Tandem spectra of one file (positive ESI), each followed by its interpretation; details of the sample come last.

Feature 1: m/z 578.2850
120.0812 17 C8H10N+
129.1032 17 C6H13N2O+
181.0974 11 C9H13N2O2+
185.0919 26 C8H13N2O3+
203.1025 15 C8H15N2O4+
217.1323 26 C13H17N2O+
229.1549 100 C11H21N2O3+
245.1276 13 C14H17N2O2+
259.0737 14
268.1294 12
312.1896 22
331.1604 22
332.1269 21
350.1369 16
376.1886 27
428.2131 33
429.2157 16
514.2854 16
Call: Ion C24H44N5O9S+, likely [M+H]+ of C24H43N5O9S; structure open. RT = 1.9 min

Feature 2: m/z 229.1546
84.0815 26 C5H10N+
116.0701 18 C5H10NO2+
117.0609 15
125.0707 100 C6H9N2O+
129.1032 25 C6H13N2O+
137.1062 30 C8H13N2+
143.0741 24
144.0819 16 C10H10N+
149.1055 21 C9H13N2+
153.1020 41 C8H13N2O+
154.0643 14
157.0900 12
158.0955 40 C11H12N+
163.1257 14
168.0828 24
181.0954 48 C9H13N2O2+
182.0998 23
227.1370 12
Call: Ion formula probably C11H21N2O3+. This scan alone may not settle the call. RT = 1.9 min

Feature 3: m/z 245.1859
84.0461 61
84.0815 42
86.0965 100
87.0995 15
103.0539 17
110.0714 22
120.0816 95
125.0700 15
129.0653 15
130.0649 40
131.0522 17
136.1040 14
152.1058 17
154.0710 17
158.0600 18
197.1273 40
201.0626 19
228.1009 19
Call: Low-mass fragments fit 86.0965 C5H12N+, 84.0815 C5H10N+, 84.0461 C4H6NO+. Possible markers: 86.0965 (leucine or isoleucine immonium), 84.0815 (lysine or pipecolate immonium), 84.0461 (glutamate or glutamine fragment). Tentative formulas, best first: C12H25N2O3+ (65% of fragment height). RT = 2.0 min

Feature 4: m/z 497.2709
86.0954 2
110.0712 3
127.0863 28 C6H11N2O+
129.1015 2
133.0606 9 C4H9N2O3+
155.0817 48 C7H11N2O2+
156.0831 4
183.1491 4
212.1044 3
213.0866 17
229.1518 3
230.1136 100 C9H16N3O4+
231.1160 13
240.1708 2
250.1556 4 C13H20N3O2+
268.1653 3
331.1615 3
497.2693 3 C22H37N6O7+ precursor
Call: [M+H]+ of C22H36N6O7; a weak lead is CCC(C)C(NC(=O)C1CCCN1C(=O)CN)C(=O)N1CCCC1C(=O)NC(CC(N)=O)C(=O)O or something close to it. RT = 2.0 min.
Possible structures for C22H36N6O7 [M+H]+ (probability): 0.30 CCC(C)C(NC(=O)C1CCCN1C(=O)CN)C(=O)N1CCCC1C(=O)NC(CC(N)=O)C(=O)O; 0.10 CC(C)CC(NC(=O)C1CCCN1C(=O)CN)C(=O)N1CCCC1C(=O)NC(CC(N)=O)C(=O)O (in silico); 0.60 not listed

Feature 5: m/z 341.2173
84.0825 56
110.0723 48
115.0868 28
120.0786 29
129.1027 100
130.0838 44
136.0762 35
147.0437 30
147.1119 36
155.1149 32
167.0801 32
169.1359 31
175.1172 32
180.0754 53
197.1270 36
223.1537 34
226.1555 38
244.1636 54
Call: Low-mass fragments fit 115.0868 C5H11N2O+, 84.0825 C5H10N+. Possible markers: 84.0825 (lysine or pipecolate immonium). Tentative formulas, best first: C16H29N4O4+ (87% of fragment height). RT = 2.0 min

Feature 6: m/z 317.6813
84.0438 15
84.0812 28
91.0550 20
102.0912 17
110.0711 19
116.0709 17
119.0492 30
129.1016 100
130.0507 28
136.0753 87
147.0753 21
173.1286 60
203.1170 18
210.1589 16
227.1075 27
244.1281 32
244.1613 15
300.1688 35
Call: Low-mass fragments fit 116.0709 C5H10NO2+, 84.0812 C5H10N+. Possible markers: 84.0812 (lysine or pipecolate immonium). RT = 2.0 min

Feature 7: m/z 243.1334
84.0456 62 C4H6NO+
84.0802 24 C5H10N+
86.0967 100 C5H12N+
98.0626 24
103.0554 22 C8H7+
110.0696 22
120.0804 99 C8H10N+
130.0634 59 C9H8N+
132.1010 23 C6H14NO2+
143.0713 25 C7H11O3+
152.1069 24 C9H14NO+
154.0723 29
169.1351 28 C9H17N2O+
196.0708 20
197.1285 38 C10H17N2O2+
198.0592 22
228.1056 25
228.1796 22
Call: Ion formula probably C11H19N2O4+. RT = 2.0 min

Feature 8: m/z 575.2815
120.0805 37 C8H10N+
185.0923 25 C8H13N2O3+
217.1332 66 C13H17N2O+
226.1191 34 C10H16N3O3+
229.1546 75 C11H21N2O3+
230.1132 22 C9H16N3O4+
231.1156 18 C18H15+
234.1093 15 C8H16N3O5+
245.1277 43 C14H17N2O2+
312.1920 19
331.1609 65
332.1255 17 C16H18N3O5+
350.1371 16
376.1874 18
428.2131 100
429.2167 17
514.2859 16
575.2797 26 C27H39N6O8+ precursor
Call: [M+H]+ of C27H38N6O8; a weak lead is NC(=O)CCC(NC(=O)C1CCCN1C(=O)C1CCCN1C(=O)C(N)Cc1ccccc1)C(=O)NC(CO)C(=O)O or something close to it. RT = 2.1 min.
Possible structures for C27H38N6O8 [M+H]+ (probability): 0.57 NC(=O)CCC(NC(=O)C1CCCN1C(=O)C1CCCN1C(=O)C(N)Cc1ccccc1)C(=O)NC(CO)C(=O)O; 0.43 not listed

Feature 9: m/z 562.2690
86.0967 13 C5H12N+
173.1288 31 C8H17N2O2+
187.1074 8 C8H15N2O3+
187.1431 21 C9H19N2O2+
191.0815 12 C10H11N2O2+
197.1281 29 C10H17N2O2+
201.1222 12 C9H17N2O3+
203.1025 38 C8H15N2O4+
215.1028 16 C9H15N2O4+
215.1387 20 C10H19N2O3+
217.1181 100 C9H17N2O4+
218.1205 13
231.0982 53 C9H15N2O5+
233.1315 8 C18H17+
249.0713 15
296.1961 10
348.1389 8
356.1264 17
Call: Ion C23H40N5O11+, likely [M+H]+ of C23H39N5O11; structure open. This scan alone may not settle the call. RT = 2.1 min

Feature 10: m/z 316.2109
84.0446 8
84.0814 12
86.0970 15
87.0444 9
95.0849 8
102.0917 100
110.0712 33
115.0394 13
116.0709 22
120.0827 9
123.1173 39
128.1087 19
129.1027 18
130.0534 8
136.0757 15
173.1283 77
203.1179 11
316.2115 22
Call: Low-mass fragments fit 128.1087 C7H14NO+, 123.1173 C9H15+, 116.0709 C5H10NO2+, 87.0444 C4H7O2+, 86.0970 C5H12N+, 84.0814 C5H10N+. Possible markers: 86.0970 (leucine or isoleucine immonium). RT = 2.2 min

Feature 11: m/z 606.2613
136.0760 16 C8H10NO+
147.0770 17 C5H11N2O3+
169.1337 21 C9H17N2O+
197.1282 26 C10H17N2O2+
203.1021 51 C8H15N2O4+
217.0833 28
227.1030 14 C10H15N2O4+
231.0978 31 C9H15N2O5+
233.1288 16 C13H17N2O2+
243.1335 16 C11H19N2O4+
244.1296 100 C10H18N3O4+
245.0772 39 C9H13N2O6+
245.1318 21
261.1247 20
288.1905 20 C13H26N3O4+
346.1247 30 C13H20N3O8+
603.3135 14
604.3077 15
Call: Ion C24H40N5O13+, likely [M+H]+ of C24H39N5O13; structure open. RT = 2.2 min

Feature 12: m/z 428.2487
129.1021 25 C6H13N2O+
130.0488 14 C5H8NO3+
141.1385 17 C8H17N2+
147.0763 42 C5H11N2O3+
155.1175 33 C8H15N2O+
157.1344 14 C8H17N2O+
169.1328 53 C9H17N2O+
183.1493 49 C10H19N2O+
197.1285 100 C10H17N2O2+
198.1302 15
203.1031 12 C8H15N2O4+
211.1438 25 C11H19N2O2+
215.1384 35 C10H19N2O3+
227.1049 16
235.1564 12
243.1326 17
244.1291 93 C10H18N3O4+
245.1302 12
Call: Ion C19H34N5O6+, likely [M+H]+ of C19H33N5O6; structure open. This scan alone may not settle the call. RT = 2.2 min

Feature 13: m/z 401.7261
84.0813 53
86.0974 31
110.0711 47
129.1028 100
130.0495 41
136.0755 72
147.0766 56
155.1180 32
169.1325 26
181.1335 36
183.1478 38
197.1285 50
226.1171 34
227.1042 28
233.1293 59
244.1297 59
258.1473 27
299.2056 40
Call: Low-mass fragments fit 86.0974 C5H12N+, 84.0813 C5H10N+. Possible markers: 86.0974 (leucine or isoleucine immonium), 84.0813 (lysine or pipecolate immonium). RT = 2.3 min

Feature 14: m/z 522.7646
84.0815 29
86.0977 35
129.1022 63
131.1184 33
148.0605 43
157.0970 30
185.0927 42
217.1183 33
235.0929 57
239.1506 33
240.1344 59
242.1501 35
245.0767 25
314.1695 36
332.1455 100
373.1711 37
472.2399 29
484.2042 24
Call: Low-mass fragments fit 86.0977 C5H12N+, 84.0815 C5H10N+. Possible markers: 86.0977 (leucine or isoleucine immonium), 84.0815 (lysine or pipecolate immonium). RT = 2.3 min

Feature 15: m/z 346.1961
84.0819 19 C5H10N+
86.0975 39 C5H12N+
110.0715 39 C5H8N3+
120.0799 22 C8H10N+
127.0864 19 C6H11N2O+
129.1014 43 C6H13N2O+
141.1018 38 C7H13N2O+
152.0713 38 C8H10NO2+
156.1026 29 C8H14NO2+
166.0851 19 C9H12NO2+
173.0931 29 C7H13N2O3+
183.1129 32 C9H15N2O2+
187.1067 39 C8H15N2O3+
198.0749 49 C9H12NO4+
201.1227 100 C9H17N2O3+
215.1020 28 C9H15N2O4+
244.1644 19 C11H22N3O3+
247.1279 23 C10H19N2O5+
Call: Ion formula probably C15H28N3O6+. RT = 2.3 min.
Possible structures for C15H27N3O6 [M+H]+ (probability): 0.20 Leu-Asp-Val, CC(C)CC(N)C(=O)NC(CC(=O)O)C(=O)NC(C(=O)O)C(C)C; 0.06 Val-Asp-Ile, CCC(C)C(NC(=O)C(CC(=O)O)NC(=O)C(N)C(C)C)C(=O)O; 0.04 Asp-Ile-Val, CCC(C)C(NC(=O)C(N)CC(=O)O)C(=O)NC(C(=O)O)C(C)C; 0.70 not listed

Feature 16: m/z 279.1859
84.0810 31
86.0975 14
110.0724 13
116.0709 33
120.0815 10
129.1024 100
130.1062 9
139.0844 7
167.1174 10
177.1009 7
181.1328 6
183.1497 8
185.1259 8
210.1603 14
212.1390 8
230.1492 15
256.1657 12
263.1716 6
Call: Low-mass fragments fit 116.0709 C5H10NO2+, 86.0975 C5H12N+, 84.0810 C5H10N+. Possible markers: 84.0810 (lysine or pipecolate immonium). RT = 2.3 min

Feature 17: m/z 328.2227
84.0452 9 C4H6NO+
84.0819 8 C5H10N+
86.0973 36 C5H12N+
110.0721 29 C5H8N3+
114.0924 10 C6H12NO+
116.0708 47 C5H10NO2+
120.0826 12 C8H10N+
129.1030 16 C6H13N2O+
183.1124 8 C9H15N2O2+
183.1489 100 C10H19N2O+
184.1514 9
185.1641 22 C10H21N2O+
197.1261 8 C10H17N2O2+
211.1443 13 C11H19N2O2+
215.1376 13 C10H19N2O3+
229.1548 87 C11H21N2O3+
230.1564 12
231.1689 14 C11H23N2O3+
Call: [M+H]+ of C16H29N3O4; a weak lead is Diprotin B, CC(C)CC(NC(=O)C1CCCN1C(=O)C(N)C(C)C)C(=O)O or something close to it. RT = 2.4 min.
Possible structures for C16H29N3O4 [M+H]+ (probability): 0.26 Diprotin B, CC(C)CC(NC(=O)C1CCCN1C(=O)C(N)C(C)C)C(=O)O; 0.14 CCC(C)C(NC(=O)C1CCCN1C(=O)C(N)C(C)C)C(=O)O; 0.60 not listed

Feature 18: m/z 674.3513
143.1183 2
147.0771 13 C5H11N2O3+
171.1128 3
227.1030 4
233.1292 14 C13H17N2O2+
234.1315 2
244.1311 100
245.1325 11
261.1238 8 C14H17N2O3+
268.1654 6 C13H22N3O3+
407.1924 4
504.2462 19
505.2486 5
Call: [M+H]+ of C32H47N7O9; a weak lead is CC(N)C(=O)NC(C(=O)N1CCCC1C(=O)NC(Cc1ccc(O)cc1)C(=O)N1CCCC1C(=O)NC(CCC(N)=O)C(=O)O)C(C)C or something close to it. RT = 2.5 min.
Possible structures for C32H47N7O9 [M+H]+ (probability): 0.51 CC(N)C(=O)NC(C(=O)N1CCCC1C(=O)NC(Cc1ccc(O)cc1)C(=O)N1CCCC1C(=O)NC(CCC(N)=O)C(=O)O)C(C)C; 0.49 not listed

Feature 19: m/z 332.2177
86.0967 100 C5H12N+
110.0712 45 C5H8N3+
118.0869 55 C5H12NO2+
120.0809 26 C8H10N+
129.1015 56 C6H13N2O+
130.0661 22 C9H8N+
136.0748 33 C8H10NO+
142.1237 40 C8H16NO+
156.0753 21 C6H10N3O2+
173.1288 64 C8H17N2O2+
183.1149 22 C14H15+
187.1447 42 C9H19N2O2+
201.1240 46 C9H17N2O3+
219.1349 94 C9H19N2O4+
226.1548 19 C11H20N3O2+
229.1174 19 C10H17N2O4+
230.1154 16 C9H16N3O4+
263.1359 27
Call: Ion formula probably C15H30N3O5+. RT = 2.5 min.
Possible structures for C15H29N3O5 [M+H]+ (probability): 0.06 Ser-Ile-Ile, CCC(C)C(NC(=O)C(NC(=O)C(N)CO)C(C)CC)C(=O)O; 0.06 Ile-Ser-Ile, CCC(C)C(N)C(=O)NC(CO)C(=O)NC(C(=O)O)C(C)CC; 0.06 Leu-Thr-Val, CC(C)CC(N)C(=O)NC(C(=O)NC(C(=O)O)C(C)C)C(C)O; 0.04 Ser-Leu-Leu, CC(C)CC(NC(=O)C(CC(C)C)NC(=O)C(N)CO)C(=O)O; 0.78 not listed

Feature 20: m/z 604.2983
116.0710 18 C5H10NO2+
136.0763 57 C8H10NO+
169.1339 69 C9H17N2O+
197.1289 72 C10H17N2O2+
227.1034 94 C10H15N2O4+
229.1179 20 C10H17N2O4+
233.1293 70 C13H17N2O2+
244.1296 16 C10H18N3O4+
245.1147 18
261.1239 100 C14H17N2O3+
262.1267 15
326.1711 87
360.1912 35
441.2346 26
461.2392 16
489.2345 73 C24H33N4O7+
490.2383 21
604.2983 56 C29H42N5O9+ precursor
Call: Likely beta-casochemotide-1, CC(C)C(NC(=O)C1CCCN1C(=O)C(N)Cc1ccc(O)cc1)C(=O)NC(CCC(=O)O)C(=O)N1CCCC1C(=O)O or a close isomer (C29H41N5O9, [M+H]+). RT = 2.6 min.
Possible structures for C29H41N5O9 [M+H]+ (probability): 0.74 beta-casochemotide-1, CC(C)C(NC(=O)C1CCCN1C(=O)C(N)Cc1ccc(O)cc1)C(=O)NC(CCC(=O)O)C(=O)N1CCCC1C(=O)O; 0.26 not listed

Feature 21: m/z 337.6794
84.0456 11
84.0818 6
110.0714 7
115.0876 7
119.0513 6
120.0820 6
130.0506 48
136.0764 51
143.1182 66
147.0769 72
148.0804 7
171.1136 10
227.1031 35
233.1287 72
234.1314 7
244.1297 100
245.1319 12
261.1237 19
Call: Low-mass fragments fit 115.0876 C5H11N2O+, 84.0818 C5H10N+, 84.0456 C4H6NO+. RT = 2.6 min

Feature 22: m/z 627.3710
129.1027 4
147.0772 14 C5H11N2O3+
155.0818 6 C7H11N2O2+
215.1402 54 C10H19N2O3+
216.1427 6
222.1237 3
227.1043 6
240.1344 6 C11H18N3O3+
244.1307 100
245.1316 8
272.1611 15 C12H22N3O4+
273.1635 3
369.1929 6 C19H29O7+
385.2450 17
386.2470 4
387.2033 6 C19H31O8+
391.1983 9
484.2554 3
Call: Ion C29H51N6O9+, likely [M+H]+ of C29H50N6O9; structure open. RT = 2.7 min

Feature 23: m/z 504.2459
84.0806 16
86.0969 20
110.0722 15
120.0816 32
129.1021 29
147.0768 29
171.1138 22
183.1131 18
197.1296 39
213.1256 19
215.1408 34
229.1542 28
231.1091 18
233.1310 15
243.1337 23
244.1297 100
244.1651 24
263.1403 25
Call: Low-mass fragments fit 86.0969 C5H12N+, 84.0806 C5H10N+. Possible markers: 86.0969 (leucine or isoleucine immonium), 84.0806 (lysine or pipecolate immonium). RT = 2.7 min

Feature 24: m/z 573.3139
112.0872 9 C5H10N3+
120.0813 7 C8H10N+
155.0825 9 C7H11N2O2+
157.1089 7 C6H13N4O+
169.1090 16 C7H13N4O+
197.1039 17
217.1332 20 C13H17N2O+
226.1190 5 C10H16N3O3+
245.1281 10
302.1509 4
331.1609 9
413.2288 9
428.2145 15
459.2356 5 C22H31N6O5+
476.2608 10 C22H34N7O5+
556.2882 16 C27H38N7O6+
557.2897 6
573.3155 100 C27H41N8O6+ precursor
Call: [M+H]+ of C27H40N8O6; a weak lead is NC(N)=NCCCC(N)C(=O)NCC(=O)N1CCCC1C(=O)NC(Cc1ccccc1)C(=O)N1CCCC1C(=O)O or something close to it. RT = 2.7 min.
Possible structures for C27H40N8O6 [M+H]+ (probability): 0.11 NC(N)=NCCCC(N)C(=O)NCC(=O)N1CCCC1C(=O)NC(Cc1ccccc1)C(=O)N1CCCC1C(=O)O; 0.89 not listed

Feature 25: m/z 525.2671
129.1024 8 C6H13N2O+
130.0505 9 C5H8NO3+
147.0768 38 C5H11N2O3+
155.1179 8 C8H15N2O+
169.1344 17 C9H17N2O+
183.1490 13 C10H19N2O+
197.1288 18 C10H17N2O2+
201.1234 34 C9H17N2O3+
202.1249 7
211.1438 8 C11H19N2O2+
215.1391 7 C10H19N2O3+
217.1188 20
227.1033 16
244.1295 100 C10H18N3O4+
245.1310 10
314.1710 22 C14H24N3O5+
314.2074 14 C15H28N3O4+
315.2074 6 C19H27N2O2+
Call: Ion formula probably C23H37N6O8+. RT = 2.8 min

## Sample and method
Source given for the study: environmental samples
Acquired on: maXis
Preparation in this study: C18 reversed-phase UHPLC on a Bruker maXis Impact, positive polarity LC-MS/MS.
Setting: cave
Material: bacterial isolate
Dataset: Cave Bacteria Metabolic Profiling
Keywords: Cave Bacteria
Accession: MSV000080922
